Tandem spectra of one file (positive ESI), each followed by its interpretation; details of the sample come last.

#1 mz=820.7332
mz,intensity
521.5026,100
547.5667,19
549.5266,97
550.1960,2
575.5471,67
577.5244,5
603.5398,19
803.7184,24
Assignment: Composition C51H98NO6+; not identified further. A better scan would help confirm this. Elutes at 69.7 min.

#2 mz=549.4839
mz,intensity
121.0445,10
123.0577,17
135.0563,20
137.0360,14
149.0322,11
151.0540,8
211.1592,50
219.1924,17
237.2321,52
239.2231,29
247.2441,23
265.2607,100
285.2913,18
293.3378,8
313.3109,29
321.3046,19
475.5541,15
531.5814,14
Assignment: Tentative composition C35H65O4+. A better scan would help confirm this. Elutes at 69.7 min.

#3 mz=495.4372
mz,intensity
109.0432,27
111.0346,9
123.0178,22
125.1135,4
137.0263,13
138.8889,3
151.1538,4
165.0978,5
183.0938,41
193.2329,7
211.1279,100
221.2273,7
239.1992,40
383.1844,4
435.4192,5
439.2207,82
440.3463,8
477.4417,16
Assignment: Tentative composition C31H59O4+. Elutes at 69.7 min.

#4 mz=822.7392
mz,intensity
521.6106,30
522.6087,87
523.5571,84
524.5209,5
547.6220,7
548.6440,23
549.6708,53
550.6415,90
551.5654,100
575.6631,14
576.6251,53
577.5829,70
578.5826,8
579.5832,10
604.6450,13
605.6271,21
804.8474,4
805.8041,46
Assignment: Tentative composition C51H98NO6+. The selected precursor is its M+2 isotope peak. Elutes at 69.7 min.

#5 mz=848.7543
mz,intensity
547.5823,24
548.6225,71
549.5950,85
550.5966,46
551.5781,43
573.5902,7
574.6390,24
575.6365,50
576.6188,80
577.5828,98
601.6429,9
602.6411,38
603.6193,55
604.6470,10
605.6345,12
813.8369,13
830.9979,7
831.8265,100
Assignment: Tentative composition C53H100NO6+. The selected precursor is its M+2 isotope peak. Elutes at 69.9 min.

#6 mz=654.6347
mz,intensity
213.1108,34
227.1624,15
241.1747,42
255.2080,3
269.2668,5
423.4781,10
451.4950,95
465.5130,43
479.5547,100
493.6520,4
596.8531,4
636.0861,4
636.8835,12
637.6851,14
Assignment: Tentative composition C41H84NO4+. Elutes at 69.9 min.

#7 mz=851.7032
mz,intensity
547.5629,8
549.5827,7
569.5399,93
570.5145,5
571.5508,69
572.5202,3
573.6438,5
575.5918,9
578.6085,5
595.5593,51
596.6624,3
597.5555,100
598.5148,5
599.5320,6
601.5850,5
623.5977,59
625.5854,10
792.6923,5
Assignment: Tentative composition C53H96NaO6+. A better scan would help confirm this. Elutes at 69.9 min.

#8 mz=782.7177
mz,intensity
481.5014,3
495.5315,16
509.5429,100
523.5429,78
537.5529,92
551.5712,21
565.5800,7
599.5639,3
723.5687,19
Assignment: Tentative composition C48H96NO6+. Elutes at 70.0 min.

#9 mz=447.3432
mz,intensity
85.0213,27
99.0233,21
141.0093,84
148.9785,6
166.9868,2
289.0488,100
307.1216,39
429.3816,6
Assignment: Tentative composition C28H47O4+. A better scan would help confirm this. Much of the strong signal is not assigned to this ion. Elutes at 70.1 min.

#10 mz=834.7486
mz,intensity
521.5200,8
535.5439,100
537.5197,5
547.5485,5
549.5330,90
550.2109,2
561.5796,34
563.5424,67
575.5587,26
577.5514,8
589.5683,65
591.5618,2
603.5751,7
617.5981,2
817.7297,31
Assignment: Composition C52H100NO6+; not identified further. A better scan would help confirm this. Elutes at 70.1 min.

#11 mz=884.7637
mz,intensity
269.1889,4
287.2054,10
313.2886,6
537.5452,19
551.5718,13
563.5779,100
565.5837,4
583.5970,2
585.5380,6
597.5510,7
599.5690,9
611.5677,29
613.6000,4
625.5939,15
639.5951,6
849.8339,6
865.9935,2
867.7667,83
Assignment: Composition C56H102NO6+; not identified further. Elutes at 70.2 min.

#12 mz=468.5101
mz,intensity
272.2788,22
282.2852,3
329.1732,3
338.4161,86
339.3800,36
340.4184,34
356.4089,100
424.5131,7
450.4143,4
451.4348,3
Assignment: Tentative composition C31H66NO+. A better scan would help confirm this. Much of the strong signal is not assigned to this ion. Elutes at 70.2 min.

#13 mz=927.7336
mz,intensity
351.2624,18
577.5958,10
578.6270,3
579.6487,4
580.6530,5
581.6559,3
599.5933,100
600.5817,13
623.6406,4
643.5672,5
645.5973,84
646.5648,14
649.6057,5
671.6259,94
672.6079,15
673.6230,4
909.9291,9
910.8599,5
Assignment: Composition C59H100NaO6+; not identified further. A better scan would help confirm this. Elutes at 70.3 min.

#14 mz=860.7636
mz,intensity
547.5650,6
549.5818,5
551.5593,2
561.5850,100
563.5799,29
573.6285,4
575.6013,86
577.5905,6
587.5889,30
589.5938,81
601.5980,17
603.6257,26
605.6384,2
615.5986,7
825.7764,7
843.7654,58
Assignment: Tentative composition C54H102NO6+. Elutes at 70.3 min.

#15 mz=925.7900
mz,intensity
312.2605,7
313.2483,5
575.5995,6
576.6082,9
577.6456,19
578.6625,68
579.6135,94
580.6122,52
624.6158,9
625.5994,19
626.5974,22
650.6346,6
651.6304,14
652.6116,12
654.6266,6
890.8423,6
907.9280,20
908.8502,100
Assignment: Tentative composition C58H105N2O6+. This ion alone may not settle the call. Elutes at 70.3 min.

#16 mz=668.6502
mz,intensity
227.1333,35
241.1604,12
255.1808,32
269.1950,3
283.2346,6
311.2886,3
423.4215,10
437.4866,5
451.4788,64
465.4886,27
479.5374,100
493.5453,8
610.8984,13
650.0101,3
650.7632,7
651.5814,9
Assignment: Tentative composition C42H86NO4+. A better scan would help confirm this. Elutes at 70.4 min.

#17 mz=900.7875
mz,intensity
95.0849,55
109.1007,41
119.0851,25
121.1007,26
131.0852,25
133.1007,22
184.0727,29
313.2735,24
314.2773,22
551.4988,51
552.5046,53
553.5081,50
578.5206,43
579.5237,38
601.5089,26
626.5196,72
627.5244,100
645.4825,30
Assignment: By mass alone: 133.1007 C10H13+, 131.0852 C10H11+, 121.1007 C9H13+, 119.0851 C9H11+, 109.1007 C8H13+, 95.0849 C7H11+. Elutes at 70.4 min.

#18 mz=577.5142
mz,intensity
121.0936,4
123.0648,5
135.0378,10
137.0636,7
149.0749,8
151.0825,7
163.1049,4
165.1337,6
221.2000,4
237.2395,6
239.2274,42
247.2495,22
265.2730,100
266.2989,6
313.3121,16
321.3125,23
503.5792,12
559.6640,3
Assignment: Composition C37H69O4+; not identified further. A better scan would help confirm this. Elutes at 70.5 min.

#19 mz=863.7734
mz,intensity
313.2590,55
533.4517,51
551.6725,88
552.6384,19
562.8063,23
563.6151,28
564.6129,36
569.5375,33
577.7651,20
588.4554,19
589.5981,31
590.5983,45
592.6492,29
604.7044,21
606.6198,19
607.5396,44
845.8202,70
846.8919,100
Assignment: Tentative composition C53H103N2O6+. This ion alone may not settle the call. Elutes at 70.5 min.

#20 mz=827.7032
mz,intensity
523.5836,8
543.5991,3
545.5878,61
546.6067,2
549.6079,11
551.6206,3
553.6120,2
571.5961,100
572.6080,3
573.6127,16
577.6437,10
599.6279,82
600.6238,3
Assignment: Composition C51H96NaO6+; not identified further. A better scan would help confirm this. Elutes at 70.5 min.

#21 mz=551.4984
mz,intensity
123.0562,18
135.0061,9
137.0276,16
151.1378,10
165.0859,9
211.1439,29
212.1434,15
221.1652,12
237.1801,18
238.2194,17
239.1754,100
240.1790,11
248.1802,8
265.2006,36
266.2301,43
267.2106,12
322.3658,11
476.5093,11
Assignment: Tentative composition C35H67O4+. A better scan would help confirm this. Elutes at 70.5 min.

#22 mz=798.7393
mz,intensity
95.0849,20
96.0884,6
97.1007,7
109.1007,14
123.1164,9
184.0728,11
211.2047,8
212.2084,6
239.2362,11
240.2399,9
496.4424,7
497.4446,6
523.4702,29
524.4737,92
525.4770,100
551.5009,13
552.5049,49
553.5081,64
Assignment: Tentative composition C49H98NO6+. The selected precursor is its M+2 isotope peak. Elutes at 70.5 min.

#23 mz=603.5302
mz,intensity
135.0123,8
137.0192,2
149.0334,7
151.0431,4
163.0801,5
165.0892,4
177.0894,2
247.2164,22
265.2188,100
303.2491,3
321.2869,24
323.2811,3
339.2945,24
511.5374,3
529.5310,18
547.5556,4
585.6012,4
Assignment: Tentative composition C39H71O4+. Elutes at 70.6 min.

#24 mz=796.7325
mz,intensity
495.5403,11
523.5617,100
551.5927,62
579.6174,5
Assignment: Tentative composition C49H98NO6+. Elutes at 70.6 min.

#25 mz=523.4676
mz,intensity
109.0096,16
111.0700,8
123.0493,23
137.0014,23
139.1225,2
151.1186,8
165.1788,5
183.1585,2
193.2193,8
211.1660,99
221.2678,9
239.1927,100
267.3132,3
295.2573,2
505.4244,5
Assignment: Composition C33H63O4+; not identified further. A better scan would help confirm this. Elutes at 70.6 min.

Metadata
Species: Homo sapiens
Mass spectrometer: LTQ Orbitrap Velos
Material: Calu-3 2B4 cells
Method: lipidomics, positive mode
Treatment: MERS-CoV delta35 mutant infection
Time: 12 hours
Project: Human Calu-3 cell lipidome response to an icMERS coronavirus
